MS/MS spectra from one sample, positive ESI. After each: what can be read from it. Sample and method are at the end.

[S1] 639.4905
145.060 | 100 C5H9N2O3+; 266.247 | 66 C17H32NO+; 106.050 | 52 C3H8NO3+; 237.220 | 36 C16H29O+; 294.241 | 36 C18H32NO2+; 381.274 | 29 C21H37N2O4+; 219.209 | 19; 399.283 | 15 C21H39N2O5+; 60.045 | 15 C2H6NO+; 312.250 | 13; 83.086 | 12 C6H11+; 115.086 | 11 C5H11N2O+; 95.086 | 11 C7H11+; 97.101 | 11 C7H13+; 109.101 | 10 C8H13+; 74.097 | 9 C4H12N+; 123.117 | 9 C9H15+; 81.070 | 9 C6H9+
-> Likely formula C36H66N2O7 ([M+H]+, ion C36H67N2O7+). Class: Carboxylic acids and derivatives. Retention 24.4 min.
Candidates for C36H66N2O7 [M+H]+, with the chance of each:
CC(C)CCCCCCCC=CCCC(=O)OC(CCCCCCCCCCC(C)C)CC(=O)NCC(=O)NC(CO)C(=O)O: 0.30
CCCCCC=CCCCCCCCC(=O)OC(CCCCCCCC)CCCCCCC(=O)NCC(=O)NC(CO)C(=O)O: 0.11
other: 0.59

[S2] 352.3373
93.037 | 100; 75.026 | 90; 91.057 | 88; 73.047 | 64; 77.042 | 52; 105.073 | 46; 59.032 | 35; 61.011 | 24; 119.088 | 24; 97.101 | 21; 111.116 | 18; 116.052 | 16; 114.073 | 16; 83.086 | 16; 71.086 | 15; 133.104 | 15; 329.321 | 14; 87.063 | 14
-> Small ions: 111.116 C8H15+, 97.101 C7H13+, 83.086 C6H11+, 71.086 C5H11+. No confident formula. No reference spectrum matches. Retention 24.4 min.

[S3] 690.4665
535.434 | 100 C33H59O5+; 58.066 | 29 C3H8N+; 95.086 | 28 C7H11+; 81.070 | 27 C6H9+; 147.116 | 15 C11H15+; 85.065 | 14 C5H9O+; 165.127 | 14 C11H17O+; 67.055 | 12 C5H7+; 69.070 | 10 C5H9+; 184.073 | 9 C5H15NO4P+; 121.101 | 9 C9H13+; 83.086 | 9 C6H11+; 109.101 | 8 C8H13+; 123.117 | 8 C9H15+; 97.101 | 7 C7H13+; 183.137 | 6 C11H19O2+; 71.050 | 5 C4H7O+; 135.116 | 5 C10H15+
-> Likely formula C36H68NO9P ([M+H]+, ion C36H69NO9P+). Retention 24.4 min.

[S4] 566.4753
76.040 | 100 C2H6NO2+; 326.268 | 13 C19H36NO3+; 81.070 | 13 C6H9+; 95.086 | 13 C7H11+; 121.101 | 10 C9H13+; 83.086 | 9 C6H11+; 97.101 | 9 C7H13+; 135.116 | 9 C10H15+; 233.225 | 9; 109.101 | 8 C8H13+; 123.117 | 7 C9H15+; 149.132 | 7 C11H17+; 69.070 | 7 C5H9+; 249.221 | 6 C17H29O+; 67.055 | 5 C5H7+; 298.237 | 5 C17H32NO3+; 137.132 | 5 C10H17+; 283.282 | 5
-> [M+H]+ of C34H63NO5; a weak lead is CCCCCC=CCCCCCCCC(=O)OC(CCCCCCCC)CCCCCCCC(=O)NCC(=O)O or something close to it. Retention 24.4 min.
Candidates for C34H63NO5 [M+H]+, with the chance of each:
CC(C)CCCCCCCC=CCCC(=O)OC(CCCCCCCCCCCC(C)C)CC(=O)NCC(=O)O: 0.21
CCCCCC=CCCCCCCCC(=O)OC(CCCCCCCC)CCCCCCCC(=O)NCC(=O)O: 0.07
2-[8-[(Z)-hexadec-9-enoyl]oxyhexadecanoylamino]acetic acid, CCCCCCC=CCCCCCCCC(=O)OC(CCCCCCCC)CCCCCCC(=O)NCC(=O)O: 0.03
other: 0.69

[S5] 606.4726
334.239 | 100 C17H36NO3S+; 352.250 | 43 C17H38NO4S+; 124.006 | 23 C2H6NO3S+; 570.453 | 11 C33H64NO4S+; 588.463 | 5 C33H66NO5S+; 109.101 | 5 C8H13+; 95.086 | 5 C7H11+; 252.267 | 4; 81.070 | 3; 83.086 | 3; 97.101 | 3; 57.070 | 3; 123.117 | 3; 69.070 | 2; 254.246 | 2
-> Likely formula C33H67NO6S ([M+H]+, ion C33H68NO6S+). Retention 24.4 min.
Candidates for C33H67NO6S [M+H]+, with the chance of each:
CC(C)CCCCCCCCCCCC(O)C(=O)NC(CS(=O)(=O)O)C(O)CCCCCCCCCCCC(C)C (in silico): 0.07
CCCCCCCCCCCCCCC(O)C(=O)NC(CS(=O)(=O)O)C(O)CCCCCCCCCCCCCC: 0.04
other: 0.89

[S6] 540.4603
76.040 | 100 C2H6NO2+; 298.236 | 35 C17H32NO3+; 89.060 | 10; 83.086 | 9 C6H11+; 133.085 | 8; 205.196 | 8 C15H25+; 223.205 | 8 C15H27O+; 69.070 | 7 C5H9+; 348.883 | 6; 109.100 | 6 C8H13+; 468.794 | 6; 378.372 | 6 C25H48NO+; 135.116 | 6 C10H15+; 163.903 | 6; 161.046 | 5; 53.902 | 5; 281.290 | 5; 82.009 | 5
-> [M+H]+ of C32H61NO5; a weak lead is CC(C)CCCCCCCCCCCC(=O)OC(CCCCCCCCCC(C)C)CC(=O)NCC(=O)O or something close to it. Retention 24.4 min.
Candidates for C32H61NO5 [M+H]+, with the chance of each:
CC(C)CCCCCCCCCCCC(=O)OC(CCCCCCCCCC(C)C)CC(=O)NCC(=O)O: 0.13
2-(8-pentadecanoyloxypentadecanoylamino)acetic acid, CCCCCCCCCCCCCCC(=O)OC(CCCCCCC)CCCCCCC(=O)NCC(=O)O: 0.08
2-(8-tetradecanoyloxyhexadecanoylamino)acetic acid, CCCCCCCCCCCCCC(=O)OC(CCCCCCCC)CCCCCCC(=O)NCC(=O)O: 0.05
CC(C)CCCCCCCCCCC(=O)OC(CCCCCCCCCCC(C)C)CC(=O)NCC(=O)O: 0.04
other: 0.70

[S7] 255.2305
98.984 | 100; 83.086 | 32 C6H11+; 71.086 | 29 C5H11+; 95.085 | 21 C7H11+; 57.070 | 21 C4H9+; 219.210 | 20 C16H27+; 97.101 | 20 C7H13+; 135.116 | 18 C10H15+; 149.132 | 17; 69.070 | 16 C5H9+; 109.101 | 16 C8H13+; 85.101 | 9 C6H13+; 121.101 | 8 C9H13+; 107.085 | 8 C8H11+; 163.147 | 8; 125.096 | 7 C8H13O+; 153.127 | 7 C10H17O+; 81.070 | 6 C6H9+
-> Ion formula C16H31O2+; adduct and structure open. Retention 24.4 min.

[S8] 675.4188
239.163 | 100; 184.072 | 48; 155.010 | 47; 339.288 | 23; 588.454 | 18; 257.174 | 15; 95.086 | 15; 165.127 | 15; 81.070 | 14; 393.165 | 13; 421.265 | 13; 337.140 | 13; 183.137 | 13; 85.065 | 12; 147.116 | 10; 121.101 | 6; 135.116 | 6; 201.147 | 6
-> Small ions: 165.127 C11H17O+, 147.116 C11H15+, 121.101 C9H13+, 95.086 C7H11+, 85.065 C5H9O+, 81.070 C6H9+. No confident formula. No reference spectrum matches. Retention 24.5 min.

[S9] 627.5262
115.086 | 100 C5H11N2O+; 145.060 | 32 C5H9N2O3+; 351.299 | 22; 70.065 | 22 C4H8N+; 106.050 | 19 C3H8NO3+; 266.247 | 18 C17H32NO+; 237.220 | 13 C16H29O+; 369.310 | 12 C21H41N2O3+; 352.282 | 12; 294.241 | 11; 381.273 | 9; 333.289 | 9 C21H37N2O+; 116.070 | 9 C5H10NO2+; 219.210 | 7 C16H27+; 529.477 | 6; 97.101 | 6 C7H13+; 399.284 | 6 C21H39N2O5+; 60.045 | 6 C2H6NO+
-> Likely formula C36H70N2O6 ([M+H]+, ion C36H71N2O6+). Retention 24.5 min.

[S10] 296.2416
59.050 | 100 C3H7O+; 117.091 | 30 C6H13O2+; 251.184 | 9 C12H27O5+; 68.060 | 7; 89.060 | 6 C4H9O2+; 175.132 | 5; 57.034 | 5 C3H5O+; 102.934 | 4; 104.967 | 4; 203.918 | 3; 118.876 | 3
-> Likely formula C14H30O5 ([M+NH4]+, ion C14H34NO5+). Retention 24.5 min.
Candidates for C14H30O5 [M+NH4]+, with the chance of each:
CCOCC(C)OCC(C)OCC(C)OCC(C)O: 0.27
2-[2-[2-(2-ethoxypropoxy)propoxy]propoxy]propan-1-ol, CCOC(C)COC(C)COC(C)COC(C)CO: 0.08
CCOCCCOCCCOCCCOCCCO (in silico): 0.03
other: 0.62

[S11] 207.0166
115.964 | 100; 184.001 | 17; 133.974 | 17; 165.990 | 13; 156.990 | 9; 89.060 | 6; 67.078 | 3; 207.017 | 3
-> Reads as inorganic or metal-containing ion. Retention 24.5 min.

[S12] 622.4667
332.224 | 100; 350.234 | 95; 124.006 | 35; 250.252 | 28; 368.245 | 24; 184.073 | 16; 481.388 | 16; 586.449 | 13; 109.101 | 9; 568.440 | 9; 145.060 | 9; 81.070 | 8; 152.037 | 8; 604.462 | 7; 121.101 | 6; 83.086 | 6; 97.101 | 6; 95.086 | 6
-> Precursor loses 2 H2O to 586.449. Small ions: 145.060 C5H9N2O3+, 121.101 C9H13+, 109.101 C8H13+, 97.101 C7H13+, 95.086 C7H11+, 83.086 C6H11+, 81.070 C6H9+. No confident formula. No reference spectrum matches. Retention 24.5 min.

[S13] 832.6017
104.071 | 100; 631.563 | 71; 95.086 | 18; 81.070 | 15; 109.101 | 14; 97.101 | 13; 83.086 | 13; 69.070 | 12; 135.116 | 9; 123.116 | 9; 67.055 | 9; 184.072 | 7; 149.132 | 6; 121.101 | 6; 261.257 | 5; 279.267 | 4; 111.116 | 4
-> Small ions: 149.132 C11H17+, 135.116 C10H15+, 123.116 C9H15+, 121.101 C9H13+, 109.101 C8H13+, 104.071 C4H10NO2+, 97.101 C7H13+, 95.086 C7H11+, 83.086 C6H11+, 81.070 C6H9+, 69.070 C5H9+, 67.055 C5H7+. No confident formula. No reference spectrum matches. Retention 24.5 min.

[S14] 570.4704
76.040 | 100 C2H6NO2+; 312.252 | 22 C18H34NO3+; 298.237 | 10 C17H32NO3+; 121.101 | 9 C9H13+; 219.210 | 9 C16H27+; 97.101 | 8 C7H13+; 83.086 | 8 C6H11+; 81.070 | 8 C6H9+; 109.101 | 8 C8H13+; 95.086 | 7 C7H11+; 149.132 | 7 C11H17+; 135.116 | 7 C10H15+; 237.220 | 7 C16H29O+; 334.240 | 7; 123.116 | 6 C9H15+; 163.147 | 5 C12H19+; 69.070 | 4 C5H9+; 57.070 | 3
-> Likely formula C33H63NO6 ([M+H]+, ion C33H64NO6+). Class: Carboxylic acids and derivatives. Retention 24.6 min.

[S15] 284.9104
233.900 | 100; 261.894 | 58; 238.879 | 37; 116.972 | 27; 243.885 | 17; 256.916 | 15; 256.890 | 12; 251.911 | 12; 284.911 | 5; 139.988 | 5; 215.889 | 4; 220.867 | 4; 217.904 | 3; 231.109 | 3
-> Reads as inorganic or metal-containing ion. Retention 24.6 min.

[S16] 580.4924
76.040 | 100 C2H6NO2+; 184.073 | 29 C9H12O4+•; 439.343 | 25; 312.251 | 24; 237.220 | 22; 109.101 | 18 C8H13+; 219.210 | 17 C16H27+; 121.101 | 15 C9H13+; 81.070 | 15 C6H9+; 97.101 | 14 C7H13+; 135.116 | 13 C10H15+; 95.086 | 13 C7H11+; 83.086 | 13 C6H11+; 322.223 | 11; 123.116 | 7 C9H15+; 57.070 | 6 C4H9+; 71.086 | 6 C5H11+; 69.070 | 5 C5H9+
-> [M+H]+ of C35H65NO5; a weak lead is 2-[9-[(Z)-hexadec-9-enoyl]oxyheptadecanoylamino]acetic acid, CCCCCCC=CCCCCCCCC(=O)OC(CCCCCCCC)CCCCCCCC(=O)NCC(=O)O or something close to it. Retention 24.6 min.
Candidates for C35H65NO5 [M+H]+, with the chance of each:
2-[9-[(Z)-hexadec-9-enoyl]oxyheptadecanoylamino]acetic acid, CCCCCCC=CCCCCCCCC(=O)OC(CCCCCCCC)CCCCCCCC(=O)NCC(=O)O: 0.12
2-[8-[(Z)-heptadec-9-enoyl]oxyhexadecanoylamino]acetic acid, CCCCCCCC=CCCCCCCCC(=O)OC(CCCCCCCC)CCCCCCC(=O)NCC(=O)O: 0.07
other: 0.81

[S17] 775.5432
620.557 | 100; 95.086 | 53 C7H11+; 58.066 | 47; 83.086 | 38 C6H11+; 81.070 | 36 C6H9+; 69.070 | 35 C5H9+; 97.101 | 31 C7H13+; 109.101 | 31 C8H13+; 618.551 | 23; 184.073 | 22 C9H12O4+•; 603.533 | 22 C39H71O4+; 67.055 | 21 C5H7+; 619.555 | 20; 121.101 | 17 C9H13+; 96.089 | 15; 135.116 | 13 C10H15+; 111.117 | 13 C8H15+; 57.070 | 12 C4H9+
-> Best ion formula, uncertain: C42H80O10P+. Retention 24.7 min.

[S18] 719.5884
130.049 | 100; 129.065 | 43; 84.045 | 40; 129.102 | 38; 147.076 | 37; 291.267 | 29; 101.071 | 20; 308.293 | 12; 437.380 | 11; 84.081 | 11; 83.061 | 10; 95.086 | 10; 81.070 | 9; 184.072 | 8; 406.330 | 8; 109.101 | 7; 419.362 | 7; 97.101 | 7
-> Small ions: 147.076 C5H11N2O3+, 130.049 C5H8NO3+, 129.102 C6H13N2O+, 129.065 C5H9N2O2+, 109.101 C8H13+, 101.071 C4H9N2O+, 97.101 C7H13+, 95.086 C7H11+, 84.081 C5H10N+, 84.045 C4H6NO+, 83.061 C4H7N2+, 81.070 C6H9+. No confident formula. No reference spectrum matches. Retention 24.7 min.

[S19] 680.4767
495.263 | 100; 74.097 | 61; 551.328 | 56 C34H48O4P+; 512.238 | 23; 607.389 | 14 C38H56O4P+; 439.205 | 10; 67.913 | 9; 67.918 | 8; 217.099 | 6 C10H18O3P+
-> Ion formula C42H67NO4P+; adduct and structure open. This ion alone may not settle the call. Retention 24.7 min.

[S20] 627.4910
115.086 | 100 C5H11N2O+; 145.060 | 88 C5H9N2O3+; 106.050 | 56 C3H8NO3+; 266.247 | 51 C17H32NO+; 237.220 | 32 C16H29O+; 294.242 | 30 C18H32NO2+; 381.273 | 24 C21H37N2O4+; 70.066 | 19 C4H8N+; 399.284 | 17 C21H39N2O5+; 219.210 | 17 C16H27+; 60.045 | 16 C2H6NO+; 351.299 | 15 C21H39N2O2+; 97.101 | 15 C7H13+; 352.283 | 13 C21H38NO3+; 312.251 | 12; 95.086 | 11 C7H11+; 83.086 | 10 C6H11+; 123.117 | 9 C9H15+
-> Likely formula C35H66N2O7 ([M+H]+, ion C35H67N2O7+). Retention 24.7 min.
Candidates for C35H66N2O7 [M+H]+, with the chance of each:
NAGlySer 14:0/16:0, CCCCCCCCCCCCCC(=O)OC(CCCCCCCC)CCCCCCC(=O)NCC(=O)NC(CO)C(=O)O: 0.09
CC(C)CCCCCCCCCCC(=O)OC(CCCCCCCCCCC(C)C)CC(=O)NCC(=O)NC(CO)C(=O)O (in silico): 0.05
CCCCCCCCCCCCCC(=O)OC(CCCCCCCCCCCCC)CC(=O)NCC(=O)NC(CO)C(=O)O (in silico): 0.03
other: 0.83

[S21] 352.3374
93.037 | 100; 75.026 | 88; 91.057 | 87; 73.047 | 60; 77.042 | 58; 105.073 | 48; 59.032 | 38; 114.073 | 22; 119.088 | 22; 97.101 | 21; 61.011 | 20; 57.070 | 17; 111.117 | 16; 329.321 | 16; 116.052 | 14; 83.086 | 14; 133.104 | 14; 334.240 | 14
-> Small ions: 111.117 C8H15+, 97.101 C7H13+, 83.086 C6H11+. No confident formula. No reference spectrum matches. Retention 24.7 min.

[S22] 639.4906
145.060 | 100 C5H9N2O3+; 266.247 | 59 C17H32NO+; 106.050 | 48 C3H8NO3+; 237.220 | 42 C16H29O+; 294.241 | 35 C18H32NO2+; 381.273 | 32; 219.210 | 16 C16H27+; 312.251 | 14; 399.285 | 13 C21H39N2O5+; 115.086 | 13 C5H11N2O+; 74.097 | 12 C4H12N+; 60.045 | 12 C2H6NO+; 97.101 | 12 C7H13+; 83.086 | 10 C6H11+; 109.101 | 10 C8H13+; 135.117 | 9 C10H15+; 95.086 | 9 C7H11+; 121.101 | 9 C9H13+
-> Likely formula C36H66N2O7 ([M+H]+, ion C36H67N2O7+). Class: Carboxylic acids and derivatives. Retention 24.8 min.
Candidates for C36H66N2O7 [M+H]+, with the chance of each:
CC(C)CCCCCCCC=CCCC(=O)OC(CCCCCCCCCCC(C)C)CC(=O)NCC(=O)NC(CO)C(=O)O: 0.30
CCCCCC=CCCCCCCCC(=O)OC(CCCCCCCC)CCCCCCC(=O)NCC(=O)NC(CO)C(=O)O: 0.11
other: 0.59

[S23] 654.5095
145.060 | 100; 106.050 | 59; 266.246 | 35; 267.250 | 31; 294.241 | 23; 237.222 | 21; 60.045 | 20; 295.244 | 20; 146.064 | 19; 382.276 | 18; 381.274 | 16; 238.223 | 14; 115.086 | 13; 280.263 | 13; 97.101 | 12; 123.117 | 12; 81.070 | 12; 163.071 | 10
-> [M+H]+ of C37H68N2O7; a weak lead is CCCC=CCCCCCCCC(=O)OC(CCCCCCCCCC)CCCCCCCC(=O)NCC(=O)NC(CO)C(=O)O or something close to it. What was isolated is the M+1 isotope of that ion. Retention 24.8 min.

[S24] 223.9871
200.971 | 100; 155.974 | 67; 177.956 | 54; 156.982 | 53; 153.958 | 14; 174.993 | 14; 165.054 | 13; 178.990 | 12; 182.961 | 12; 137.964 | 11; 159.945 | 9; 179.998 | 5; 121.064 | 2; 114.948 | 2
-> Reads as inorganic or metal-containing ion. Retention 24.8 min.

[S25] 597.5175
115.086 | 100 C5H11N2O+; 70.066 | 31 C4H8N+; 337.284 | 17 C20H37N2O2+; 355.295 | 9 C20H39N2O3+; 338.267 | 8; 319.272 | 8; 351.299 | 7 C21H39N2O2+; 86.060 | 6 C4H8NO+; 116.070 | 6 C5H10NO2+; 109.101 | 4 C8H13+; 357.309 | 4; 223.205 | 2; 333.289 | 2; 369.310 | 2; 237.220 | 2; 266.247 | 2; 97.101 | 2; 352.282 | 2
-> Likely formula C35H68N2O5 ([M+H]+, ion C35H69N2O5+). Retention 24.8 min.
Candidates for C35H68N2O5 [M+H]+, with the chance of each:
CCCCCCCCCCCCC(CC(=O)NC(CCCN)C(=O)O)OC(=O)CCCCCCCCCCCC(C)C (in silico): 0.10
CC(C)CCCCCCCCCCCC(=O)OC(CCCCCCCCCC(C)C)CC(=O)NC(CCCN)C(=O)O (in silico): 0.05
CCCCCCCCCCCCCCC(=O)OC(CCCCCCC)CCCCCCC(=O)NC(CCCN)C(=O)O: 0.03
5-amino-2-(9-undecanoyloxynonadecanoylamino)pentanoic acid, CCCCCCCCCCC(=O)OC(CCCCCCCCCC)CCCCCCCC(=O)NC(CCCN)C(=O)O: 0.03
other: 0.79

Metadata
Source: Aquimarina amphilecti
Mass spectrometer: Q Exactive Plus
Study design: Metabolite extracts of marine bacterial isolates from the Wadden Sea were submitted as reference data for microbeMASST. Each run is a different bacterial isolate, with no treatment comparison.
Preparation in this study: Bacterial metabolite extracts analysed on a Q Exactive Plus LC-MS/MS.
Material: bacterial metabolite extract
Setting: Wadden Sea isolate
Data set: microbeMASST submission MPI Bremen
Accession: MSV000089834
